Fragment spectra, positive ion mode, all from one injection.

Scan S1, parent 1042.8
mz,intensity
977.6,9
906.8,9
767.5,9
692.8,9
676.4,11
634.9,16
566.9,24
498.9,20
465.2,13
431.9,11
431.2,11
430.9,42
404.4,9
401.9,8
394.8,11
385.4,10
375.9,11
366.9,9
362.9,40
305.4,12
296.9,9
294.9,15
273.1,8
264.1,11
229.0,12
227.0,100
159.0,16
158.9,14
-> Likely salt cluster ion: C12H19O31P2Na14+. This scan alone may not settle the call. Elutes at 809 s.

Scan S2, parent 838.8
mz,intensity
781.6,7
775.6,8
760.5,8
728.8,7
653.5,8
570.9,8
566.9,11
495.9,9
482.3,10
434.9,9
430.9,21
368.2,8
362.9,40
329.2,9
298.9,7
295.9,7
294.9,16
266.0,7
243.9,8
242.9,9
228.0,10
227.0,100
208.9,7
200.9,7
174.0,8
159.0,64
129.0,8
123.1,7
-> Likely salt cluster ion: C12H8O20F6Na11+. This scan alone may not settle the call. Elutes at 781 s.

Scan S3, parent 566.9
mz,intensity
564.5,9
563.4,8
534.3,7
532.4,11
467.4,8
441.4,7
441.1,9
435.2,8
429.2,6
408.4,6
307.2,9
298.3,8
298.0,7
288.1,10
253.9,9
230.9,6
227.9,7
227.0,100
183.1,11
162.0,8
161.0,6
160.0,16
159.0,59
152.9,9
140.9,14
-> Likely salt cluster ion: C8O8F12Na5+. This scan alone may not settle the call. Elutes at 802 s.

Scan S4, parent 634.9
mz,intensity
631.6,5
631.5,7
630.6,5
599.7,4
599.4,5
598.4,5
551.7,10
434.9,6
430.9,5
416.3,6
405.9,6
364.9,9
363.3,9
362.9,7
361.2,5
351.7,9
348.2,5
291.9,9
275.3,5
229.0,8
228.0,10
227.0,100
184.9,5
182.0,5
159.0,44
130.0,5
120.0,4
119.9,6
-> Reads as inorganic or metal-containing ion. Elutes at 790 s.

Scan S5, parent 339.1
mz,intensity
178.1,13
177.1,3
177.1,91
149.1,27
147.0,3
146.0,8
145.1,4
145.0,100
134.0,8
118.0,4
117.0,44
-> Ion formula C16H19O8+; adduct and structure open. Elutes at 344 s.

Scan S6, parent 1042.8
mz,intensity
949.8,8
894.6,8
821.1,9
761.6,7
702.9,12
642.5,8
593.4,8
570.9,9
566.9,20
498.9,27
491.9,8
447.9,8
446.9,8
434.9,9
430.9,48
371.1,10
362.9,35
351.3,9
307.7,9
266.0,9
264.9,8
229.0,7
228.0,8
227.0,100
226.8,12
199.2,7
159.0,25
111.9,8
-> Likely salt cluster ion: C12H19O31P2Na14+. This scan alone may not settle the call. Elutes at 808 s.

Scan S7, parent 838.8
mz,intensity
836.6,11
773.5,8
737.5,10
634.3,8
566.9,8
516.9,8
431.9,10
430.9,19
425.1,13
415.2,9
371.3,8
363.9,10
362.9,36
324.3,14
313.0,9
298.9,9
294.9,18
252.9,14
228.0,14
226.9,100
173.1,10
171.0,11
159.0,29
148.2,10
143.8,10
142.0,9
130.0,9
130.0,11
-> Likely salt cluster ion: C12H8O20F6Na11+. This scan alone may not settle the call. Elutes at 795 s.

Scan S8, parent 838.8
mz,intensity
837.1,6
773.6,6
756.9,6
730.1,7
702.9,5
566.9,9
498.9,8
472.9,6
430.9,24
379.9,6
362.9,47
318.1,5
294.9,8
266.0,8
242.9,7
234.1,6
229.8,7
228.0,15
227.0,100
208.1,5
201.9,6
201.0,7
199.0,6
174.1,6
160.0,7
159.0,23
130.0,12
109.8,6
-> Likely salt cluster ion: C12H8O20F6Na11+. Elutes at 779 s.

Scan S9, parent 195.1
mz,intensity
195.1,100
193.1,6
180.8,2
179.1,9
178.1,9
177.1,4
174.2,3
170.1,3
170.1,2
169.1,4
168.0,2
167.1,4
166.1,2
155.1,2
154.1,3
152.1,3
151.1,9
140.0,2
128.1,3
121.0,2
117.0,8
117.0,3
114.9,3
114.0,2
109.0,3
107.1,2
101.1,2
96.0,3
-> Ion formula C13H11N2+; adduct and structure open. Elutes at 284 s.

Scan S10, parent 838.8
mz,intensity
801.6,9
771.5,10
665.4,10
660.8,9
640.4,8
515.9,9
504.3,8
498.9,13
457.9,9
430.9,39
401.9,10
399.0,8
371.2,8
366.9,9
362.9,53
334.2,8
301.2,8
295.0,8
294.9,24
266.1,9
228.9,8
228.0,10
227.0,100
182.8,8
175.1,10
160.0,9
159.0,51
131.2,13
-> Likely salt cluster ion: C12H8O20F6Na11+. This scan alone may not settle the call. Elutes at 796 s.

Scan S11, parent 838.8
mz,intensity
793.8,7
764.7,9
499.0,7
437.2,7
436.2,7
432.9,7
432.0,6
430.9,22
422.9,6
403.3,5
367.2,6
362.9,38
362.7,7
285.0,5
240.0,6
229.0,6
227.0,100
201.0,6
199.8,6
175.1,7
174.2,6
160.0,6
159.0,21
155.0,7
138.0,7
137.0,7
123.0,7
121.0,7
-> Likely salt cluster ion: C12H8O20F6Na11+. This scan alone may not settle the call. Elutes at 798 s.

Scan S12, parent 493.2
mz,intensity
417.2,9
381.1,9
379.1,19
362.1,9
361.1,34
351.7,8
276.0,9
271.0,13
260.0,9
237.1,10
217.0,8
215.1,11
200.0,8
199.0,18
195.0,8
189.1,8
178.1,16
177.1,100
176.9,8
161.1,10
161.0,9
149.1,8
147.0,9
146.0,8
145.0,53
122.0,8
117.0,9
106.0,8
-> Best ion formula, uncertain: C22H30NaO11+. Elutes at 373 s.

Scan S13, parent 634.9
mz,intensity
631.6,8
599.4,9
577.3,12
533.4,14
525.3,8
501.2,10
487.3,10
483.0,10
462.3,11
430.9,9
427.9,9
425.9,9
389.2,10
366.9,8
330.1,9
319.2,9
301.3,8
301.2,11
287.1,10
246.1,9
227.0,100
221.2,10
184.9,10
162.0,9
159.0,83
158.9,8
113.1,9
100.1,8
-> Reads as inorganic or metal-containing ion. This scan alone may not settle the call. Elutes at 773 s.

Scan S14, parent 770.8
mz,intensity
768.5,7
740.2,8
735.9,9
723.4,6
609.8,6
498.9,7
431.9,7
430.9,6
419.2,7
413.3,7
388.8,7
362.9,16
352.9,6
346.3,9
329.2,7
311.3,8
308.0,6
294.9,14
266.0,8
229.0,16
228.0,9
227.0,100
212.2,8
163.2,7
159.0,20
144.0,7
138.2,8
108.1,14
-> Likely salt cluster ion: C11H7O18F6Na10+. This scan alone may not settle the call. Elutes at 803 s.

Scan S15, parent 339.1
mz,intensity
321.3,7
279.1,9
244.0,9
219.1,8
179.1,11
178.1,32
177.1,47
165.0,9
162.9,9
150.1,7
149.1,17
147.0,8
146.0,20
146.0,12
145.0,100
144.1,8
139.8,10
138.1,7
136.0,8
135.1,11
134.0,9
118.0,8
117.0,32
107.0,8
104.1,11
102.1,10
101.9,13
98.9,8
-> Likely formula C16H18O8 ([M+H]+, ion C16H19O8+). Class: Cinnamic acids and derivatives. Elutes at 373 s.

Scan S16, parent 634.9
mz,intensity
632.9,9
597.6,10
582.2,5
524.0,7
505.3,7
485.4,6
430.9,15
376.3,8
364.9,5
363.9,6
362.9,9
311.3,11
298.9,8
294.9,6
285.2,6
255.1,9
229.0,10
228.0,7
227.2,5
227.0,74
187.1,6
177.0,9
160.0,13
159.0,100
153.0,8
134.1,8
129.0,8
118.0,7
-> Reads as inorganic or metal-containing ion. Elutes at 810 s.

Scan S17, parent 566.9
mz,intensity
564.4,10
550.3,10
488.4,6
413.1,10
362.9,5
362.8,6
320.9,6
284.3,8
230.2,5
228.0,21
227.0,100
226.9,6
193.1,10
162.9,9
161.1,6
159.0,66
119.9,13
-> Likely salt cluster ion: C8O8F12Na5+. Elutes at 800 s.

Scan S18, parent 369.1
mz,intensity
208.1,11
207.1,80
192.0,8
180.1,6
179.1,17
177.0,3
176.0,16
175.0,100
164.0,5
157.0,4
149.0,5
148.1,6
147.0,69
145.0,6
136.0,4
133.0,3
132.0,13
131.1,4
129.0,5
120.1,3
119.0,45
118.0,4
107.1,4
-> Likely formula C17H20O9 ([M+H]+, ion C17H21O9+). This scan alone may not settle the call. Elutes at 339 s.

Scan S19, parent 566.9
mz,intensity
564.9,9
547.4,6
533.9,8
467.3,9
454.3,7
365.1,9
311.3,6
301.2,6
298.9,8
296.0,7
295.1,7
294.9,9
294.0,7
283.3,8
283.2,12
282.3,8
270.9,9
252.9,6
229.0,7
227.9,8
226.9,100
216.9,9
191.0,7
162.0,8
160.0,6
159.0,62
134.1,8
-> Reads as inorganic or metal-containing ion. Elutes at 803 s.

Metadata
Species: Psychotria gracilenta
Acquired on: impact
Preparation in this study: Plant extracts analysed at 10x, 20x or 100x dilution by LC-MS/MS on a Bruker impact QTOF.
Dose: 100x dilution
Material: plant extract
Study: Psychotria Plant Extracts
Repository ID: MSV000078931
